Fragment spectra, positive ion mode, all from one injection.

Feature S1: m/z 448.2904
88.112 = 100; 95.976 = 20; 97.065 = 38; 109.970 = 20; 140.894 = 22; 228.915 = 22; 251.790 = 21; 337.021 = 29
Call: Fragments with one fitting formula: 97.065 C6H9O+, 88.112 C5H14N+. Ranked ion formulas (unconfirmed): C22H42NO8+ 0.38. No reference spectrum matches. RT 1.7 min. Energy setting: 30.

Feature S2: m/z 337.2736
95.085 = 57 C7H11+; 121.101 = 100 C9H13+; 263.293 = 59; 266.104 = 52; 337.274 = 72 precursor
Call: Tentative composition C21H37O3+. The spectrum may be mixed. RT 1.7 min. Energy setting: 30.

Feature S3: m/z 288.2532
52.117 = 17; 54.324 = 14; 68.636 = 12; 88.076 = 43 C4H10NO+; 106.086 = 100 C4H12NO2+; 227.200 = 34 C14H27O2+
Call: [M+H]+ of C16H33NO3: Lauryl diethanolamide, CCCCCCCCCCCC(=O)N(CCO)CCO, or an isomer much like it. Class: Fatty Acyls. The spectrum may be mixed. RT 1.7 min. Energy setting: 30.
Candidates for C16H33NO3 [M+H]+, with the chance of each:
Lauryl diethanolamide, CCCCCCCCCCCC(=O)N(CCO)CCO (16%)
other (84%)

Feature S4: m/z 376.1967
88.112 = 80; 99.044 = 100 C5H7O2+; 160.444 = 51; 195.563 = 46
Call: Tentative composition C17H30NO8+. This scan alone may not settle the call. The spectrum may be mixed. RT 1.7 min. Energy setting: 30.

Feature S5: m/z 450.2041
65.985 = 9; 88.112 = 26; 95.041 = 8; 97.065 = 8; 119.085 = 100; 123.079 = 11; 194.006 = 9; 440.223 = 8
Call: Fragments with one fitting formula: 119.085 C9H11+, 97.065 C6H9O+, 88.112 C5H14N+. No formula scored well. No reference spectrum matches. The spectrum may be mixed. RT 1.7 min. Energy setting: 30.

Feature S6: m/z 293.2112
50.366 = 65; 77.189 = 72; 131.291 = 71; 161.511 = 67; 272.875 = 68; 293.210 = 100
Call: Tentative composition C18H29O3+. This scan alone may not settle the call. Some main peaks are unassigned, so the spectrum may be mixed. The spectrum may be mixed. RT 1.7 min. Energy setting: 30.

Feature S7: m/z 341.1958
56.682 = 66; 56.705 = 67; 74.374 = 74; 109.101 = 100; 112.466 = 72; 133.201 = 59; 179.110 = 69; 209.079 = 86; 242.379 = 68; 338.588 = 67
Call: Tentative composition C18H29O6+. This scan alone may not settle the call. Some main peaks are unassigned, so the spectrum may be mixed. The spectrum may be mixed. RT 1.7 min. Energy setting: 30.

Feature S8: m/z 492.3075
59.060 = 21; 60.081 = 9 C3H10N+; 86.096 = 7 C5H12N+; 88.112 = 14 C5H14N+; 99.044 = 9 C5H7O2+; 102.101 = 7; 104.107 = 56 C5H14NO+; 113.060 = 11 C6H9O2+; 119.086 = 7 C9H11+; 123.117 = 7 C9H15+; 152.107 = 6 C9H14NO+; 174.125 = 8; 184.073 = 100 C5H15NO4P+; 202.108 = 17; 474.294 = 8; 492.310 = 21 precursor
Call: Tentatively the lipid LPC 16:2 (C24H46NO7P, [M+H]+). The spectrum may be mixed. RT 1.6 min. Energy setting: 30.

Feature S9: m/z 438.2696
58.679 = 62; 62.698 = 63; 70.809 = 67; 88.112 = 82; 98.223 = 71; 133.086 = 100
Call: Tentative composition C20H40NO9+. This ion alone may not settle the call. The spectrum may be mixed. RT 1.6 min. Energy setting: 30.

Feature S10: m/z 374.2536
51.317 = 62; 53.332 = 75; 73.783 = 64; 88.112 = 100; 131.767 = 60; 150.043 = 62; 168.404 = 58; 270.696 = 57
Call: Tentative composition C19H36NO6+. This scan alone may not settle the call. Some main peaks are unassigned, so the spectrum may be mixed. The spectrum may be mixed. RT 1.6 min. Energy setting: 30.

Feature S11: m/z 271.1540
95.085 = 76 C7H11+; 97.064 = 89 C6H9O+; 109.101 = 90 C8H13+; 111.044 = 100 C6H7O2+; 121.101 = 80 C9H13+; 167.106 = 89 C10H15O2+; 168.216 = 80; 178.155 = 77; 189.936 = 86; 222.180 = 86
Call: Tentative composition C14H23O5+. The spectrum may be mixed. RT 1.6 min. Energy setting: 30.

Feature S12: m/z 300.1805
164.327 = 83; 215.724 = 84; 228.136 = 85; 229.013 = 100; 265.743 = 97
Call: Ion formula C15H26NO5+; adduct and structure open. This scan alone may not settle the call. Some main peaks are unassigned, so the spectrum may be mixed. RT 1.7 min. Energy setting: 30.

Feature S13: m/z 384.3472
55.040 = 5; 59.987 = 5; 60.081 = 10 C3H10N+; 74.929 = 4; 85.028 = 100 C4H5O2+; 88.112 = 14 C5H14N+; 109.101 = 9 C8H13+; 119.085 = 6 C9H11+; 123.080 = 5 C8H11O+; 135.150 = 6; 169.123 = 7 C10H17O2+; 205.194 = 6 C15H25+
Call: Tentative composition C23H46NO3+. The spectrum may be mixed. RT 1.7 min. Energy setting: 30.

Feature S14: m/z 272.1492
76.995 = 24; 111.044 = 100 C6H7O2+; 167.107 = 54 C10H15O2+; 209.117 = 47 C12H17O3+; 209.896 = 24; 255.123 = 27 C13H19O5+
Call: Tentative composition C13H22NO5+. RT 1.7 min. Energy setting: 30.

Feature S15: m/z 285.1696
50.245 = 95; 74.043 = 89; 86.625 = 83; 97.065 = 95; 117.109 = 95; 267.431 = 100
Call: Ion formula C15H25O5+; adduct and structure open. This scan alone may not settle the call. Some main peaks are unassigned, so the spectrum may be mixed. The spectrum may be mixed. RT 1.6 min. Energy setting: 30.

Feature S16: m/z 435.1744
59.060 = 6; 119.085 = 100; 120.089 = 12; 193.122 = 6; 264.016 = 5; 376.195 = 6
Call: Fragments with one fitting formula: 119.085 C9H11+, 59.060 C2H7N2+. No formula scored well. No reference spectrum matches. RT 1.7 min. Energy setting: 30.

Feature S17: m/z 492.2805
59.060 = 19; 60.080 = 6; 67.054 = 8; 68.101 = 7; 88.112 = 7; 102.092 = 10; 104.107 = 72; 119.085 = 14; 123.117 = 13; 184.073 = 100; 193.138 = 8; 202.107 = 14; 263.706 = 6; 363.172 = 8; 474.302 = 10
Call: Fragments with one fitting formula: 123.117 C9H15+, 119.085 C9H11+, 104.107 C5H14NO+, 102.092 C5H12NO+, 67.054 C5H7+, 60.080 C3H10N+, 59.060 C2H7N2+. Often a marker: 104.107 (choline); isomers are possible. No formula scored well. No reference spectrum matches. The spectrum may be mixed. RT 1.7 min. Energy setting: 30.

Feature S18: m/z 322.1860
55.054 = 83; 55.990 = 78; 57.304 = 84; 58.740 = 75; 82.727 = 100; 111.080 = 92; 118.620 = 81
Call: Tentative composition C14H28NO7+. This ion alone may not settle the call. Some main peaks are unassigned, so the spectrum may be mixed. RT 1.6 min. Energy setting: 30.

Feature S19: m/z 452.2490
82.086 = 15; 88.112 = 23; 89.060 = 54 C4H9O2+; 97.064 = 22 C6H9O+; 119.086 = 82 C9H11+; 145.123 = 81 C8H17O2+; 155.070 = 57 C8H11O3+; 157.024 = 15; 157.085 = 16 C8H13O3+; 163.133 = 100 C8H19O3+; 173.082 = 29; 217.108 = 18; 255.162 = 46 C17H21NO+•; 280.264 = 35; 292.263 = 16; 317.197 = 51
Call: Tentative composition C20H38NO10+. The spectrum may be mixed. RT 1.6 min. Energy setting: 30.

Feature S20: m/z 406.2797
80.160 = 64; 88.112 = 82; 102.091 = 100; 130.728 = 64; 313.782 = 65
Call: Tentative composition C20H40NO7+. This scan alone may not settle the call. Some main peaks are unassigned, so the spectrum may be mixed. The spectrum may be mixed. RT 1.6 min. Energy setting: 30.

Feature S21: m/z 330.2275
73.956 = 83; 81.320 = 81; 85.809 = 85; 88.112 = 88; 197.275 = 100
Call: Ion formula C17H32NO5+; adduct and structure open. This scan alone may not settle the call. Some main peaks are unassigned, so the spectrum may be mixed. The spectrum may be mixed. RT 1.6 min. Energy setting: 30.

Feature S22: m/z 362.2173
64.889 = 29; 97.065 = 76 C6H9O+; 99.044 = 100 C5H7O2+; 101.059 = 66 C5H9O2+; 104.992 = 53; 110.050 = 34; 113.060 = 36 C6H9O2+; 123.080 = 43 C8H11O+; 130.894 = 34; 141.088 = 30; 211.246 = 32
Call: Ion C17H32NO7+, likely [M+NH4]+ of C17H28O7; structure open. This scan alone may not settle the call. RT 1.6 min. Energy setting: 30.

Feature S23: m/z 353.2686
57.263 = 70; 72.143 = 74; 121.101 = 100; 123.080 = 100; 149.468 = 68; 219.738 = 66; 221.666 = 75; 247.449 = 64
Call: Tentative composition C21H37O4+. This scan alone may not settle the call. Some main peaks are unassigned, so the spectrum may be mixed. The spectrum may be mixed. RT 1.7 min. Energy setting: 30.

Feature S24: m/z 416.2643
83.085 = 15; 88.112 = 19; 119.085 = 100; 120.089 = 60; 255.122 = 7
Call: Fragments with one fitting formula: 119.085 C9H11+, 88.112 C5H14N+, 83.085 C6H11+. No formula scored well. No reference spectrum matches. The spectrum may be mixed. RT 1.6 min. Energy setting: 30.

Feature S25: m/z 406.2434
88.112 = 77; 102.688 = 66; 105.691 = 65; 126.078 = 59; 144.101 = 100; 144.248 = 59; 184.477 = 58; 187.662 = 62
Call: Tentative composition C19H36NO8+. This scan alone may not settle the call. Some main peaks are unassigned, so the spectrum may be mixed. RT 1.7 min. Energy setting: 30.

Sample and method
Mass spectrometer: Thermo Orbitrap ID-X Tribrid
Run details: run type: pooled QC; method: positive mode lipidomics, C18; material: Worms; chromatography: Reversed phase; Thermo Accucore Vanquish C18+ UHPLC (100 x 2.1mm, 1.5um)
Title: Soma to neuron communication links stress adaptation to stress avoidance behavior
